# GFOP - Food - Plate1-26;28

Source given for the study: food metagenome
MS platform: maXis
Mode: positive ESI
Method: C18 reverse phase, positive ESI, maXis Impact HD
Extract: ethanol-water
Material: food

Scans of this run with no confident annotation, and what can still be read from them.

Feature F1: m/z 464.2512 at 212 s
84.048 = 0.070
86.098 = 0.244 <C5H12N+>
120.081 = 0.689 <C8H10N+>
130.051 = 0.593 <C5H8NO3+>
147.077 = 1.000 <C5H11N2O3+>
148.078 = 0.058
153.019 = 0.061 <C7H5O4+>
177.103 = 0.896 <C10H13N2O+>
178.107 = 0.088
205.098 = 0.326 <C11H13N2O2+>
260.160 = 0.301
261.163 = 0.067
295.058 = 0.055
419.094 = 0.067
Best ion formula, uncertain: C22H34N5O6+. Likely class: Polypeptides.

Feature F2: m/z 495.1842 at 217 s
107.049 = 0.100 <C7H7O+>
137.097 = 0.424 <C9H13O+>
147.080 = 0.163
161.097 = 1.000 <C11H13O+>
165.092 = 0.875 <C10H13O2+>
179.108 = 0.178 <C11H15O2+>
189.092 = 0.180 <C12H13O2+>
207.102 = 0.329 <C12H15O3+>
289.055 = 0.098 <C9H14NaO9+>
409.184 = 0.116 <C19H30NaO8+ loss of C3H2O3>
451.191 = 0.241
453.171 = 0.255
453.210 = 0.184
495.184 = 0.313 <precursor>
C22H32NaO11+; most likely C22H32O11 as [M+Na]+. No structure assigned. A better scan would help confirm this.

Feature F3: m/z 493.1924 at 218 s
107.051 = 0.104
109.103 = 0.105
133.102 = 0.082 <C10H13+>
137.096 = 0.490 <C9H13O+>
147.081 = 0.225 <C10H11O+>
161.097 = 1.000 <C11H13O+>
165.091 = 0.792 <C10H13O2+>
166.094 = 0.107
179.106 = 0.148
189.092 = 0.145 <C12H13O2+>
207.102 = 0.286 <C12H15O3+>
289.053 = 0.084
451.195 = 0.075
490.105 = 0.085
C21H33O13+; most likely C21H32O13 as [M+H]+. No structure assigned.

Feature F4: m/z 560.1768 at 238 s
348.123 = 0.498 <C21H18NO4+>
361.109 = 0.677 <C22H17O5+>
378.134 = 0.720 <C22H20NO5+>
396.145 = 0.354 <C22H22NO6+>
403.118 = 0.355 <C24H19O6+>
420.145 = 0.532 <C24H22NO6+>
440.136 = 0.381 <C23H22NO8+>
462.157 = 0.443 <C26H24NO7+ loss of CH6O5>
463.143 = 0.337 <C26H23O8+ loss of CH7NO4>
480.167 = 0.485 <C26H26NO8+ loss of CH4O4>
498.176 = 1.000 <C26H28NO9+ loss of CH2O3>
499.181 = 0.331
542.167 = 0.533 <C27H28NO11+ loss of H2O>
560.177 = 0.557 <precursor>
Best ion formula, uncertain: C27H30NO12+.

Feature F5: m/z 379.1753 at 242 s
195.117 = 0.146 <C15H15+>
197.134 = 0.156 <C15H17+>
223.148 = 0.227 <C17H19+>
225.164 = 0.214 <C17H21+>
239.143 = 0.174 <C17H19O+>
241.160 = 0.425 <C17H21O+>
251.142 = 0.152
257.153 = 0.344
259.168 = 0.145
267.141 = 0.208
269.153 = 1.000
285.150 = 0.151 <C18H21O3+ loss of C2H6O4>
287.165 = 0.661 <C18H23O3+ loss of C2H4O4>
315.160 = 0.253 <C19H23O4+ loss of CH2O2 + H2O>
C20H27O7+; most likely C20H26O7 as [M+H]+. No structure assigned. Likely class: Prenol lipids.

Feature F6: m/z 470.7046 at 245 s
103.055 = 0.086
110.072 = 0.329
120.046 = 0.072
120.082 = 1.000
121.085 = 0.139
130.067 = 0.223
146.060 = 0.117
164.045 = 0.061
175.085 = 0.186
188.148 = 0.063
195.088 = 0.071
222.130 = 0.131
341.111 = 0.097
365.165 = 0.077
Small ions: 120.082 C8H10N+, 103.055 C8H7+.

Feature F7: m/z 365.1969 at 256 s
145.102 = 0.190 <C11H13+>
147.116 = 0.196
159.117 = 0.209 <C12H15+>
171.116 = 0.187
197.134 = 0.269 <C15H17+>
213.164 = 0.668 <C16H21+>
227.181 = 0.472 <C17H23+>
255.175 = 1.000 <C18H23O+>
257.188 = 0.208
259.170 = 0.310 <C17H23O2+>
267.174 = 0.198
273.186 = 0.578 <C18H25O2+ loss of C2H4O4>
283.169 = 0.344 <C19H23O2+ loss of CH6O4>
301.181 = 0.437 <C19H25O3+ loss of CH2O2 + H2O>
C20H29O6+; most likely C20H28O6 as [M+H]+. No structure assigned.
Ranked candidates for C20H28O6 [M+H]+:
  C=C1CC23CC1(O)CCC2C1(C)CC(O)CC(C)(C(=O)O)C1C3C(=O)O 0.06
  CC1=CC2OC(=O)CC3C(C)(CC(=O)O)C(C(C)(C)C(=O)O)CCC23C1 0.04
  Penioxalicin, C=C1CC2OC(=O)C(C)C2C(C)(CC(=O)O)C1CCC(C)=C(C)C(=O)O 0.04
  Gibberellin A123, C=C1CC23CC1(O)C(O)CC2C1(C)CCCC(C)(C(=O)O)C1C3C(=O)O 0.03
  other 0.83

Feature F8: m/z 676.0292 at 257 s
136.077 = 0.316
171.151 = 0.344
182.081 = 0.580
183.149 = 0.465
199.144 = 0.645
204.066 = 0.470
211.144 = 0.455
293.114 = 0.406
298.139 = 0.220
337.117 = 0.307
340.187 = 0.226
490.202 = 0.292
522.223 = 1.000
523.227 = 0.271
Small ions: 136.077 C8H10NO+.

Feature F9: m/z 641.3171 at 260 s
121.102 = 0.164 <C9H13+>
129.055 = 0.169 <C6H9O3+>
137.097 = 0.319 <C9H13O+>
165.092 = 0.221 <C10H13O2+>
195.103 = 0.190 <C11H15O3+>
259.206 = 0.763 <C18H27O+>
260.209 = 0.165
269.191 = 0.305 <C19H25O+>
287.202 = 0.816 <C19H27O2+>
297.186 = 0.157 <C20H25O2+>
315.196 = 0.604 <C20H27O3+>
333.206 = 1.000 <C20H29O4+>
334.210 = 0.295
495.260 = 0.301 <C26H39O9+>
Best ion formula, uncertain: C32H49O13+.

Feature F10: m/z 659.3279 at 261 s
137.098 = 0.134
195.103 = 0.267 <C11H15O3+>
259.207 = 0.125 <C18H27O+>
269.191 = 0.196 <C19H25O+>
287.202 = 0.395 <C19H27O2+>
288.200 = 0.130
315.195 = 0.525 <C20H27O3+>
333.208 = 1.000 <C20H29O4+>
334.210 = 0.292
351.217 = 0.703 <C20H31O5+>
352.221 = 0.210
495.259 = 0.211 <C26H39O9+>
513.269 = 0.482
514.275 = 0.151
C32H51O14+; most likely C32H50O14 as [M+H]+. No structure assigned.

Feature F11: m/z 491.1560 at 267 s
309.076 = 0.994 <C18H13O5+>
310.081 = 0.255
339.087 = 1.000 <C19H15O6+>
340.090 = 0.228
349.109 = 0.217 <C21H17O5+>
363.088 = 0.572 <C21H15O6+>
375.089 = 0.277 <C22H15O6+>
393.097 = 0.227 <C22H17O7+ loss of C2H10O4>
405.096 = 0.376 <C23H17O7+ loss of CH10O4>
406.102 = 0.145
423.108 = 0.757 <C23H19O8+ loss of CH8O3>
424.112 = 0.206
441.119 = 0.513 <C23H21O9+ loss of CH6O2>
442.123 = 0.145
C24H27O11+; most likely C24H26O11 as [M+H]+. No structure assigned.

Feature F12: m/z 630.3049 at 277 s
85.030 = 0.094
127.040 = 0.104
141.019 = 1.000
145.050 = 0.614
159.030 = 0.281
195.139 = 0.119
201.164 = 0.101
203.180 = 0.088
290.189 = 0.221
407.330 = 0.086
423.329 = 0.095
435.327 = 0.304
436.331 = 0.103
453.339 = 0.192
Small ions: 141.019 C6H5O4+, 127.040 C6H7O3+.

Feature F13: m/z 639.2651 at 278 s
85.030 = 0.247
97.030 = 0.133 <C5H5O2+>
99.046 = 0.092
103.041 = 0.407
109.029 = 0.144 <C6H5O2+>
127.040 = 0.837 <C6H7O3+>
141.019 = 0.270 <C6H5O4+>
145.050 = 1.000 <C6H9O4+>
146.053 = 0.165
163.060 = 0.319 <C6H11O5+>
187.063 = 0.182
271.084 = 0.173 <C12H15O7+>
287.165 = 0.115 <C18H23O3+>
435.332 = 0.084
Best ion formula, uncertain: C31H43O14+.

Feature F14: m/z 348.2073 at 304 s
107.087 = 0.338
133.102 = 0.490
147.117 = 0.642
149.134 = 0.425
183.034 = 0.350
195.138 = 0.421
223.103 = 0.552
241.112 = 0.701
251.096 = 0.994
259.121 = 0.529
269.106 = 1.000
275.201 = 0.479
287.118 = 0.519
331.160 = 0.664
Small ions: 149.134 C11H17+, 147.117 C11H15+, 133.102 C10H13+, 107.087 C8H11+.

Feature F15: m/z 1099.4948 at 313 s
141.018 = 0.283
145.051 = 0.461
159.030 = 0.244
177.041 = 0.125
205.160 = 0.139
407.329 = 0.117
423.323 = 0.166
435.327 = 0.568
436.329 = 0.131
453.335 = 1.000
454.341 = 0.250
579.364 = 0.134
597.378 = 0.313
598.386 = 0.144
No confident match or formula.

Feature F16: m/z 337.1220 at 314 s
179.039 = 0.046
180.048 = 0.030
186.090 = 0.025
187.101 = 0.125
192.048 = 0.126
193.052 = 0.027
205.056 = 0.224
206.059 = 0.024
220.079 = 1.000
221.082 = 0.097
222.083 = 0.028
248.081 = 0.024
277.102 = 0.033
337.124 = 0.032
Ranked ion formulas (unconfirmed): C16H21N2O4S+ 0.57. The first would be C16H20N2O4S as [M+H]+. Assuming C16H21N2O4S+: assigned ions: 220.079 C12H14NOS+, 192.048 C10H10NOS+, 179.039 C6H11O4S+.

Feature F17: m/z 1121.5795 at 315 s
141.019 = 0.130 <C6H5O4+>
145.050 = 0.177 <C6H9O4+>
159.027 = 0.111
163.061 = 0.373 <C6H11O5+>
177.040 = 0.081 <C6H9O6+>
203.182 = 0.076
207.177 = 0.101
217.197 = 0.143 <C16H25+>
339.092 = 0.087
405.354 = 0.120 <C30H45+>
423.363 = 0.825 <C30H47O+>
424.366 = 0.195
441.373 = 1.000 <C30H49O2+>
442.378 = 0.293
[M+H]+ of C54H88O24; a weak lead is Camellioside D, CC1(C)CCC2(CO)C(O)CC3(C)C(=CCC4C5(C)CCC(OC6OC(C(=O)O)C(O)C(OC7OC(CO)C(O)C(O)C7OC7OC(CO)C(O)C(O)C7O)C6OC6OC(CO)C(O)C(O)C6O)C(C)(C)C5CCC43C)C2C1 or something close to it.
Ranked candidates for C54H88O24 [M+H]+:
  Camellioside D, CC1(C)CCC2(CO)C(O)CC3(C)C(=CCC4C5(C)CCC(OC6OC(C(=O)O)C(O)C(OC7OC(CO)C(O)C(O)C7OC7OC(CO)C(O)C(O)C7O)C6OC6OC(CO)C(O)C(O)C6O)C(C)(C)C5CCC43C)C2C1 0.07
  CC1(C)CC(OC2OC(CO)C(O)C(O)C2O)C2(C)CCC3(C)C(=CCC4C5(C)CCC(OC6OC(C(=O)O)C(O)C(O)C6OC6OC(CO)C(O)C(O)C6OC6OC(CO)C(O)C(O)C6O)C(C)(CO)C5CCC43C)C2C1 (in silico) 0.03
  other 0.90

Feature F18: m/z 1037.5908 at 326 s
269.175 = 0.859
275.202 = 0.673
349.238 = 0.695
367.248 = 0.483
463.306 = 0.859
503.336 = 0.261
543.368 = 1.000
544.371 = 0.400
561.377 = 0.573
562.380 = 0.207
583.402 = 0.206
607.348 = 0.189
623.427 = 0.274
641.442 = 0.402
No confident match or formula.

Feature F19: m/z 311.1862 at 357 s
95.085 = 0.061
105.072 = 0.065
111.044 = 0.147 <C6H7O2+>
125.059 = 0.055
153.055 = 0.191 <C8H9O3+>
163.110 = 0.074
191.109 = 0.126
209.119 = 1.000 <C12H17O3+>
210.122 = 0.075
237.111 = 0.138
Best ion formula, uncertain: C17H27O5+. The call may need more than this one scan.

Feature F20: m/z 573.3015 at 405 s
85.103 = 0.023
95.086 = 0.031
98.985 = 0.054 <H4O4P+>
109.102 = 0.031
155.011 = 0.162 <C3H8O5P+>
173.020 = 0.028
239.237 = 0.038
261.035 = 0.026
313.275 = 1.000 <C19H37O3+>
314.278 = 0.241
315.283 = 0.022
335.072 = 0.035
Likely the lipid LPI 16:0 (C25H49O12P, [M+H]+).
